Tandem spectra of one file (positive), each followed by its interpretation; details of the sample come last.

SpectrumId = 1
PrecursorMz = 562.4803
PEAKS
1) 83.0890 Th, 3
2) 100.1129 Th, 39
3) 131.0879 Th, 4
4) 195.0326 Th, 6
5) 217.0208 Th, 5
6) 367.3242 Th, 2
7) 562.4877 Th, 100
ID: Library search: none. Candidate ion formulas, none certain: C35H64NO4+ (63% of fragment height). Low-mass fragments fit 100.1129 C6H14N+. RT 5.2 min.

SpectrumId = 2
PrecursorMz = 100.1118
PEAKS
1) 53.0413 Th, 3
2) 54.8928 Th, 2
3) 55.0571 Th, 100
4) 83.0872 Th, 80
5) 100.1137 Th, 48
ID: Tentative composition C6H14N+. This scan alone may not settle the call. RT 5.3 min.

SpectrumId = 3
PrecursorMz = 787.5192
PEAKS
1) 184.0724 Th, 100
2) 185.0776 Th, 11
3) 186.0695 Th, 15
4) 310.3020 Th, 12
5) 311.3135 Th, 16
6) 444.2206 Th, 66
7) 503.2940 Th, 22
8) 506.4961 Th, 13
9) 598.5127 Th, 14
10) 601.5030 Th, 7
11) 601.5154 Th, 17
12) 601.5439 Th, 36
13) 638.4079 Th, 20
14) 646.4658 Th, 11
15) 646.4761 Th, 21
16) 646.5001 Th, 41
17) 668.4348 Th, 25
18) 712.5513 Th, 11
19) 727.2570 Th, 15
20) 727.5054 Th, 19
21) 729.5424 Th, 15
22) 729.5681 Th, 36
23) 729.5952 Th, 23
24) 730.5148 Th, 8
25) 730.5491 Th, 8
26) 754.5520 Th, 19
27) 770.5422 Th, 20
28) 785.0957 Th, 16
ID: Tentative composition C41H76N2O10P+. RT 5.6 min.

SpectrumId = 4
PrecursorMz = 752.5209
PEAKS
1) 146.9816 Th, 2 "C2H5NaO4P+"
2) 184.0739 Th, 1
3) 547.4716 Th, 4
4) 569.4515 Th, 15
5) 573.5325 Th, 1
6) 693.4427 Th, 17
7) 735.5715 Th, 1
8) 750.0935 Th, 1
9) 752.5190 Th, 100 "C40H76NNaO8P+ precursor"
ID: The ion is C40H76NNaO8P+. Class: Glycerophospholipids. Estimated probability 0.98. RT 5.7 min.

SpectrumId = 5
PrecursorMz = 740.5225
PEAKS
1) 146.9811 Th, 2
2) 184.0714 Th, 8
3) 185.0776 Th, 1
4) 542.5034 Th, 1
5) 542.5396 Th, 1
6) 551.4975 Th, 17
7) 551.5361 Th, 1
8) 556.4957 Th, 1 "C33H66NO5+"
9) 557.4703 Th, 4
10) 557.4949 Th, 1 "C37H65O3+"
11) 595.4598 Th, 1
12) 598.5157 Th, 2
13) 599.4984 Th, 11
14) 599.5457 Th, 1 "C40H71O3+"
15) 681.4485 Th, 8 "C38H66O8P+"
16) 681.4930 Th, 1
17) 681.5096 Th, 1
18) 703.5703 Th, 2
19) 703.6060 Th, 1
20) 704.5721 Th, 1
21) 719.4473 Th, 1
22) 723.5158 Th, 2
23) 723.5524 Th, 5
24) 725.5563 Th, 10
25) 740.5258 Th, 100 "C41H75NO8P+ precursor"
ID: Tentative composition C41H75NO8P+. Class: Glycerophospholipids. Estimated probability 0.73. RT 5.8 min.

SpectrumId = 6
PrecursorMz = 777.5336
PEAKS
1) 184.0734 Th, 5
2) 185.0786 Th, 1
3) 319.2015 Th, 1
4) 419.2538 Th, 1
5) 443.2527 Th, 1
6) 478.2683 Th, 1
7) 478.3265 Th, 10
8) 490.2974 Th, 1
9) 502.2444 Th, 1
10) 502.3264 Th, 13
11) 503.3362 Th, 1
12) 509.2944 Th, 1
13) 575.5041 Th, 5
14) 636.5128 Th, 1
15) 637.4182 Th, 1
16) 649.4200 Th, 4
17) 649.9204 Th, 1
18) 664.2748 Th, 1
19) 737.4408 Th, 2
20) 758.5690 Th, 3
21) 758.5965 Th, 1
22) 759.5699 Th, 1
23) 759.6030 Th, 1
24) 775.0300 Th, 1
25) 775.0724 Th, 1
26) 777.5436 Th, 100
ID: Tentative composition C40H78N2O10P+. This scan alone may not settle the call. RT 6.4 min.

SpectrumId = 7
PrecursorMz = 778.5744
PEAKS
1) 184.0745 Th, 24 "C5H15NO4P+"
2) 579.5281 Th, 5
3) 606.5380 Th, 1
4) 637.5112 Th, 1
5) 637.5391 Th, 1
6) 720.5718 Th, 1
7) 732.5634 Th, 1
8) 735.4244 Th, 1
9) 756.5352 Th, 1
10) 758.5636 Th, 12
11) 759.5668 Th, 1
12) 776.0685 Th, 1
13) 778.5759 Th, 100 "C45H81NO7P+ precursor"
ID: Tentative composition C45H81NO7P+. Class: Glycerophospholipids. Estimated probability 0.73. RT 6.4 min.

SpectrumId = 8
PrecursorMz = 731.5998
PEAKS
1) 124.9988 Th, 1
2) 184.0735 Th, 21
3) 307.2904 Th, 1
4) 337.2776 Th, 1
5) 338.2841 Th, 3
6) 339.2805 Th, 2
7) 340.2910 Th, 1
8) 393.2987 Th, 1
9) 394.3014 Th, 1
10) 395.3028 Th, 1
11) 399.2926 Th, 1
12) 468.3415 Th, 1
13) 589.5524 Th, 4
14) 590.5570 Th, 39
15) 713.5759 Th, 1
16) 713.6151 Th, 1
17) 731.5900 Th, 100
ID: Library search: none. Candidate ion formulas, none certain: C41H84N2O6P+ (93% of fragment height). RT 7.4 min.

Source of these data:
Species: Homo sapiens
Clinical group: bipolar disorder (type I)
Method: positive mode QTOF
Material: fasted plasma
Study: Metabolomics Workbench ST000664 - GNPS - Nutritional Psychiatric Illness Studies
